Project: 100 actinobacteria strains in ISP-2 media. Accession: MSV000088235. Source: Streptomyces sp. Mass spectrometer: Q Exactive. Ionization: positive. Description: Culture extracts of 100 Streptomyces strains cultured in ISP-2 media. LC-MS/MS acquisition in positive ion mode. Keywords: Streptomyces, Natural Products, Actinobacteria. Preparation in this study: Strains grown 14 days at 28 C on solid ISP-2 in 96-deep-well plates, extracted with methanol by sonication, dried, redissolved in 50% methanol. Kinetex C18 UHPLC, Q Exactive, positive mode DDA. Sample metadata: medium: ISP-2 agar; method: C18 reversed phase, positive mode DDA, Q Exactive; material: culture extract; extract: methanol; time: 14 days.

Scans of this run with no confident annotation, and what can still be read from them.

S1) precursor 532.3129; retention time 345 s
120.081,"17"
209.128,"16" [C11H17N2O2+]
233.165,"26" [C14H21N2O+]
261.123,"32" [C14H17N2O3+]
261.160,"16" [C15H21N2O2+]
271.108,"14" [C15H15N2O3+]
289.118,"100" [C15H17N2O4+]
356.197,"16" [C20H26N3O3+]
384.192,"17" [C21H26N3O4+]
402.202,"22" [C21H28N3O5+]
Assignment: Ion C27H42N5O6+, likely [M+NH4]+ of C27H38N4O6; structure open. Likely class: Carboxylic acids and derivatives.

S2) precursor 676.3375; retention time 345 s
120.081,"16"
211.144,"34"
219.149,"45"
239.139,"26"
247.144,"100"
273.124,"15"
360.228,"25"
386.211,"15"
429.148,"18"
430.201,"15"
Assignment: Not annotated.

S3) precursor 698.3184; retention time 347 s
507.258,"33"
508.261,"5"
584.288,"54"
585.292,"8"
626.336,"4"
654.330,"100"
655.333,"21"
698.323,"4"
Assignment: Candidate ion formulas, none certain: C37H48NO12+ (89% of fragment height). Mass differences fit CO2 to 654.330.

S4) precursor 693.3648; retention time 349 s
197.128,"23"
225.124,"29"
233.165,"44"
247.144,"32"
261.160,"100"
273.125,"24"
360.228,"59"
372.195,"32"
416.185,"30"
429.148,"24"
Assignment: Unassigned.

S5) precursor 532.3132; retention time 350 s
120.081,"17"
209.129,"13" [C11H17N2O2+]
233.165,"31" [C14H21N2O+]
261.124,"32" [C14H17N2O3+]
261.160,"22" [C15H21N2O2+]
271.108,"16" [C15H15N2O3+]
289.118,"100" [C15H17N2O4+]
356.197,"16" [C20H26N3O3+]
384.192,"16" [C21H26N3O4+]
402.203,"23" [C21H28N3O5+]
Assignment: Ion C27H42N5O6+, likely [M+NH4]+ of C27H38N4O6; structure open. Likely class: Carboxylic acids and derivatives.

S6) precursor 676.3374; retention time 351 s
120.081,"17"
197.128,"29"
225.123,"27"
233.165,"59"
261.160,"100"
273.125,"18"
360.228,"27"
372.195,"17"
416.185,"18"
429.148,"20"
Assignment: No annotation.

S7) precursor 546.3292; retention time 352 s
120.081,"10"
181.134,"13" [C10H17N2O+]
237.123,"11" [C12H17N2O3+]
243.113,"9" [C14H15N2O2+]
271.108,"28" [C15H15N2O3+]
342.182,"33" [C19H24N3O3+]
356.197,"64" [C20H26N3O3+]
370.177,"63" [C20H24N3O4+]
384.192,"100" [C21H26N3O4+]
385.196,"18"
Assignment: Ion formula probably C28H44N5O6+.

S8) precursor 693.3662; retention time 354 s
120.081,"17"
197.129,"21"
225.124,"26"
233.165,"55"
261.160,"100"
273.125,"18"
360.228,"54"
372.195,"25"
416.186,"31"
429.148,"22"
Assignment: Not annotated.
